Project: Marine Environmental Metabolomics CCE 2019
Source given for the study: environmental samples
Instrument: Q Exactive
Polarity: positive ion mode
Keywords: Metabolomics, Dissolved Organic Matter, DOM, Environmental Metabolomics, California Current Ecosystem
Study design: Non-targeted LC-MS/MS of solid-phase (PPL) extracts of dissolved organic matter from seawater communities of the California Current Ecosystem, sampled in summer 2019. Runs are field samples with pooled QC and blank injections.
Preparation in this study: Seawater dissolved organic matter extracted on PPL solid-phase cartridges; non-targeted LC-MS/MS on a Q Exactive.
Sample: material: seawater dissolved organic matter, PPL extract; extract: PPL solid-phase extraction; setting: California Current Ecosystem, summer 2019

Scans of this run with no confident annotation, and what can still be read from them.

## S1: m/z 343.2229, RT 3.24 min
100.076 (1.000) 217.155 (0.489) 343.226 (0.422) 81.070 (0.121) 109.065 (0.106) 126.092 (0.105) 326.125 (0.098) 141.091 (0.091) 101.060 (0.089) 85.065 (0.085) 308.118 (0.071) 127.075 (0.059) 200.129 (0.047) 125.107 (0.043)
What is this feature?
Ion formula probably C17H31N2O5+. This spectrum alone may not be enough to confirm it.
Assigned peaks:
  m/z 81.070 C6H9+
  m/z 85.065 C5H9O+
  m/z 100.076 C5H10NO+
  m/z 101.060 C5H9O2+
  m/z 109.065 C7H9O+
  m/z 125.107 C7H13N2+
  m/z 126.092 C7H12NO+
  m/z 127.075 C7H11O2+
  m/z 141.091 C8H13O2+
  m/z 200.129 C10H18NO3+ (C7H13NO2 lost)
  m/z 217.155 C10H21N2O3+ (C7H10O2 lost)
  m/z 343.226 precursor

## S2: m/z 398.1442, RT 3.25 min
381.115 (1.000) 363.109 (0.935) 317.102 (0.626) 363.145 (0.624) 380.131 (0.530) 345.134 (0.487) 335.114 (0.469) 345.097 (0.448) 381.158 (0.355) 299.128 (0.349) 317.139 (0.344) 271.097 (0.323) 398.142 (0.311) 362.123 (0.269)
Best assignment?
Composition C18H24NO9+; not identified further.
Assigned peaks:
  m/z 271.097 C16H15O4+ (C2H9NO5 lost)
  m/z 317.102 C17H17O6+ (CH7NO3 lost)
  m/z 335.114 C17H19O7+ (CH5NO2 lost)
  m/z 345.097 C18H17O7+ (2 H2O + NH3 lost)
  m/z 363.109 C18H19O8+ (H2O + NH3 lost)
  m/z 398.142 precursor

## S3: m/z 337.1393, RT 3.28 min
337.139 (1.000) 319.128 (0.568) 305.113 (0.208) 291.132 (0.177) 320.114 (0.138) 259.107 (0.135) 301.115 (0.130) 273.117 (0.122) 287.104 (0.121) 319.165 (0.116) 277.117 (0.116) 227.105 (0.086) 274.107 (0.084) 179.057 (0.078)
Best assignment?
Ion formula probably C16H21N2O6+.
